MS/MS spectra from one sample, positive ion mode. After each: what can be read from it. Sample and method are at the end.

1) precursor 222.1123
176.107 <1.00>[C11H14NO+ (CH2O2 lost)] 222.112 <0.64>[precursor] 123.092 <0.44> 101.060 <0.34>[C5H9O2+] 149.023 <0.28>[C8H5O3+ (C4H11N lost)] 58.066 <0.26>[C3H8N+] 178.123 <0.24>[C11H16NO+ (CO2 lost)] 119.049 <0.22>[C8H7O+] 55.055 <0.20>[C4H7+] 158.096 <0.17>[C11H12N+ (CH2O2 + H2O lost)] 163.039 <0.13>[C9H7O3+ (C3H9N lost)] 177.110 <0.13> 120.081 <0.11>[C8H10N+] 91.054 <0.09>[C7H7+] 83.049 <0.09>[C5H7O+] 135.044 <0.09>[C8H7O2+ (C4H9NO lost)] 177.055 <0.08>[C10H9O3+ (C2H7N lost)] 70.065 <0.07>[C4H8N+]
Annotation?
Likely formula C12H15NO3 ([M+H]+, ion C12H16NO3+). RT 0.8 min.
Candidates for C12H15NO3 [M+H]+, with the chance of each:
  2-(phenacylamino)butanoic acid, CCC(NCC(=O)c1ccccc1)C(=O)O: 6%
  2-(2-oxopropylamino)-3-phenylpropanoic acid, CC(=O)CNC(Cc1ccccc1)C(=O)O: 4%
  other: 90%

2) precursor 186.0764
168.066 <1.00>[C8H10NO3+ (H2O lost)] 140.071 <0.93>[C7H10NO2+ (CH2O2 lost)] 126.091 <0.40> 69.070 <0.37>[C5H9+] 84.960 <0.21> 163.940 <0.17> 55.935 <0.12> 128.951 <0.11> 169.069 <0.10> 181.951 <0.10> 141.074 <0.10> 139.076 <0.09> 105.935 <0.09> 125.107 <0.09> 112.076 <0.08>[C6H10NO+ (C2H2O3 lost)] 123.945 <0.07> 72.081 <0.07>[C4H10N+] 86.097 <0.07>[C5H12N+ (C3O4 lost)]
What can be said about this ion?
Likely formula C8H11NO4 ([M+H]+, ion C8H12NO4+). RT 0.7 min.

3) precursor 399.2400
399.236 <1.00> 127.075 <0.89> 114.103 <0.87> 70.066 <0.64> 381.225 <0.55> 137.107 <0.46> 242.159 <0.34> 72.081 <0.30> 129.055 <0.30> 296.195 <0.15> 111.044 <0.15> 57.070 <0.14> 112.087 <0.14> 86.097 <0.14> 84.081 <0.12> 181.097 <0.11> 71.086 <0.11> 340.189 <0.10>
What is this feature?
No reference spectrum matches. No confident formula. By mass alone: 137.107 C8H13N2+, 111.044 C6H7O2+, 86.097 C5H12N+, 84.081 C5H10N+, 72.081 C4H10N+, 71.086 C5H11+, 70.066 C4H8N+, 57.070 C4H9+. Often a marker: 86.097 (leucine or isoleucine immonium), 70.066 (proline immonium); isomers are possible. RT 0.7 min.

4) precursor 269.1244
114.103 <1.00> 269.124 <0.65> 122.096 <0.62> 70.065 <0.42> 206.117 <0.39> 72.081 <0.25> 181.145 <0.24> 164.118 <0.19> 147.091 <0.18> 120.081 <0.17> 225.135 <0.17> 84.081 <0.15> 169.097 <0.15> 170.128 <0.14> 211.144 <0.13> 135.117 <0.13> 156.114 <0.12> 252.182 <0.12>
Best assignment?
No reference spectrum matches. Formula candidates: C11H17N4O4+ 0.49. Neutral losses: CO2 to 225.135. By mass alone: 170.128 C8H16N3O+, 147.091 C9H11N2+, 135.117 C10H15+, 122.096 C8H12N+, 120.081 C8H10N+, 84.081 C5H10N+, 72.081 C4H10N+, 70.065 C4H8N+. Often a marker: 120.081 (phenylalanine immonium), 84.081 (lysine or pipecolate immonium), 70.065 (proline immonium); isomers are possible. RT 0.8 min.

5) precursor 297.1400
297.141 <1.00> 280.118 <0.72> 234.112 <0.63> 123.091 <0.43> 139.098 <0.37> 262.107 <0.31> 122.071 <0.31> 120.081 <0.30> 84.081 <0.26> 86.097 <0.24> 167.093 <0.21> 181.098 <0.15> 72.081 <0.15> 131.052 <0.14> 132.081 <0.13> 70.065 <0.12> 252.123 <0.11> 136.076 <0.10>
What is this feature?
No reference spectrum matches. No confident formula. By mass alone: 136.076 C8H10NO+, 123.091 C7H11N2+, 120.081 C8H10N+, 86.097 C5H12N+, 84.081 C5H10N+, 72.081 C4H10N+, 70.065 C4H8N+. Often a marker: 120.081 (phenylalanine immonium), 86.097 (leucine or isoleucine immonium), 84.081 (lysine or pipecolate immonium); isomers are possible. RT 0.7 min.

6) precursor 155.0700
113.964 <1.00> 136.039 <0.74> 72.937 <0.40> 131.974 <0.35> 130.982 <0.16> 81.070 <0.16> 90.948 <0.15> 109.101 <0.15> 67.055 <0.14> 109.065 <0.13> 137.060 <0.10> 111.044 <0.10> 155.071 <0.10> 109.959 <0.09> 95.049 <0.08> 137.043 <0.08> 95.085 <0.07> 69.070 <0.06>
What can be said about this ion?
Tentative composition C8H11O3+. Much of the strong signal is not assigned to this ion. RT 0.7 min.

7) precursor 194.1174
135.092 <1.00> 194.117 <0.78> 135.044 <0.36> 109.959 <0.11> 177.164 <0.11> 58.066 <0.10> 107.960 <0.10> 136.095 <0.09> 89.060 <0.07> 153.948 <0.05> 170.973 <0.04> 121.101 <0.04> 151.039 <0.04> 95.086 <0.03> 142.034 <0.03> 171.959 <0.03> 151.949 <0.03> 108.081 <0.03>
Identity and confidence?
Tentative composition C11H16NO2+. RT 0.7 min.

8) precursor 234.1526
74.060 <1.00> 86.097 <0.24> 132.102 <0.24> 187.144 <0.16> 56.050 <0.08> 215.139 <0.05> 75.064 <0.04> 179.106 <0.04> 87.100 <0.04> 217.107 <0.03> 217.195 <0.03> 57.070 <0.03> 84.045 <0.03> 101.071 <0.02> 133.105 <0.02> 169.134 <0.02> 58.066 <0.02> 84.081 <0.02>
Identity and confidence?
[M+H]+ of C10H20N2O4; a weak lead is Ile-Thr, CCC(C)C(N)C(=O)NC(C(=O)O)C(C)O or something close to it. Likely class: Carboxylic acids and derivatives. The selected precursor is its M+1 isotope peak. RT 0.7 min.

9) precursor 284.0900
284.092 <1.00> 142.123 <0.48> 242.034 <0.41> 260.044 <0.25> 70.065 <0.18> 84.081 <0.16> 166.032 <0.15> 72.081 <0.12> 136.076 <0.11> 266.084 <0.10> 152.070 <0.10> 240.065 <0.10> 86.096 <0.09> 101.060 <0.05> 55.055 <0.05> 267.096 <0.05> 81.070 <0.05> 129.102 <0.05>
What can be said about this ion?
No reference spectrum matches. No confident formula. By mass alone: 142.123 C8H16NO+, 129.102 C6H13N2O+, 86.096 C5H12N+, 84.081 C5H10N+, 81.070 C6H9+, 72.081 C4H10N+, 70.065 C4H8N+, 55.055 C4H7+. Often a marker: 86.096 (leucine or isoleucine immonium), 84.081 (lysine or pipecolate immonium), 70.065 (proline immonium); isomers are possible. RT 0.8 min.

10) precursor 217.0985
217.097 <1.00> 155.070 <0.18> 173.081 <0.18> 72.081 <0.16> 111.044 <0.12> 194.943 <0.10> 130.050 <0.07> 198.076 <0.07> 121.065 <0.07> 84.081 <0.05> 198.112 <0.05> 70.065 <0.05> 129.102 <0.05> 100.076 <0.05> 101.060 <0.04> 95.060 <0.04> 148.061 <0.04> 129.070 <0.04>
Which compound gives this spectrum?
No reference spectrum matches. No confident formula. By mass alone: 129.070 C10H9+, 95.060 C5H7N2+, 84.081 C5H10N+, 70.065 C4H8N+. Often a marker: 84.081 (lysine or pipecolate immonium), 70.065 (proline immonium); isomers are possible. RT 0.7 min.

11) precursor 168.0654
140.071 <1.00>[C7H10NO2+ (CO lost)] 69.070 <0.92>[C5H9+ (C3HNO3 lost)] 84.960 <0.71> 140.034 <0.30>[C6H6NO3+ (C2H4 lost)] 168.065 <0.25>[precursor] 112.076 <0.18>[C6H10NO+ (C2O2 lost)] 102.970 <0.15> 105.963 <0.14> 70.065 <0.10>[C4H8N+ (C4H2O3 lost)] 95.049 <0.09>[C6H7O+ (C2H3NO2 lost)] 141.074 <0.08> 97.065 <0.07>[C6H9O+ (C2HNO2 lost)] 93.070 <0.07>[C7H9+ (CHNO3 lost)] 123.044 <0.06>[C7H7O2+ (CH3NO lost)] 70.074 <0.06> 120.981 <0.05> 123.080 <0.05> 143.997 <0.05>
Identity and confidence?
Tentative composition C8H10NO3+. RT 0.7 min.

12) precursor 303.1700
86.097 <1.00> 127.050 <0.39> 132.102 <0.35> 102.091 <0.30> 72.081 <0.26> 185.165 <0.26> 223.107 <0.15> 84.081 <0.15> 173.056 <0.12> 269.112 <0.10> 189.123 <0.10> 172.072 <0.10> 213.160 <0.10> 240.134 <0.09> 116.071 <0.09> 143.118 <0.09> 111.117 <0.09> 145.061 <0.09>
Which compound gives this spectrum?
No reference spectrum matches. Formula candidates: C17H23N2O3+ 0.53. If right, neutral C17H22N2O3, [M+H]+. Assuming C17H23N2O3+: main product ions: 223.107 C11H15N2O3+, 189.123 C8H17N2O3+, 145.061 C5H9N2O3+, 143.118 C7H15N2O+, 132.102 C6H14NO2+, 127.050 C5H7N2O2+, 116.071 C5H10NO2+, 111.117 C8H15+, 102.091 C5H12NO+, 86.097 C5H12N+, 84.081 C5H10N+, 72.081 C4H10N+. RT 0.7 min.

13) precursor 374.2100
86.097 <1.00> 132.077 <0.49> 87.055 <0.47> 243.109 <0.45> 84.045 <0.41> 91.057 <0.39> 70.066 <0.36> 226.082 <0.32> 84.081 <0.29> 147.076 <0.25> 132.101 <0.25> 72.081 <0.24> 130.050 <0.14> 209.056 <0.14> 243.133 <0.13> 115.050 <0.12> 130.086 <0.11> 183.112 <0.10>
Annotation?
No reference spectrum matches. Formula candidates: C17H32N3O4S+ 0.16. By mass alone: 147.076 C5H11N2O3+, 130.050 C5H8NO3+, 115.050 C4H7N2O2+, 87.055 C3H7N2O+, 86.097 C5H12N+, 84.081 C5H10N+, 84.045 C4H6NO+, 72.081 C4H10N+, 70.066 C4H8N+. Often a marker: 86.097 (leucine or isoleucine immonium), 84.081 (lysine or pipecolate immonium), 84.045 (glutamate or glutamine fragment); isomers are possible. RT 0.7 min.

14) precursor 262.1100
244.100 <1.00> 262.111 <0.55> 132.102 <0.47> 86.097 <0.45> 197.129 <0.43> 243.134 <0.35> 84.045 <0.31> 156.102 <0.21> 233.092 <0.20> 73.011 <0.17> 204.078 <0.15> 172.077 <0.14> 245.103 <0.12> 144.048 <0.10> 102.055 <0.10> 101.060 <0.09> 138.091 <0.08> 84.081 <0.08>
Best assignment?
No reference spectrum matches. Formula candidates: C11H20NO4S+ 0.75. If right, neutral C11H19NO4S, [M+H]+. Assuming C11H20NO4S+: peaks explained: 244.100 C11H18NO3S+, 156.102 C8H14NO2+, 144.048 C6H10NOS+, 138.091 C8H12NO+, 132.102 C6H14NO2+, 102.055 C4H8NO2+, 101.060 C5H9O2+, 86.097 C5H12N+, 84.081 C5H10N+, 84.045 C4H6NO+, 73.011 C3H5S+. Neutral losses: H2O to 244.100. RT 0.8 min.

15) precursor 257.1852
140.107 <1.00>[C8H14NO+] 257.186 <0.26>[precursor] 72.081 <0.15>[C4H10N+] 86.097 <0.14>[C5H12N+] 84.081 <0.09>[C5H10N+] 114.103 <0.09> 70.065 <0.09>[C4H8N+] 141.111 <0.09> 234.952 <0.04> 179.118 <0.04> 129.102 <0.04> 210.112 <0.03> 116.071 <0.03> 140.068 <0.03> 239.090 <0.03> 101.060 <0.02> 141.101 <0.02> 69.070 <0.02>
Which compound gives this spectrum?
Likely formula C13H24N2O3 ([M+H]+, ion C13H25N2O3+). Likely class: Carboxylic acids and derivatives. RT 0.7 min.

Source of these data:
Sample origin: Rattus norvegicus
Acquired on: Q Exactive
Material: feces
Project: ONR RatStudy
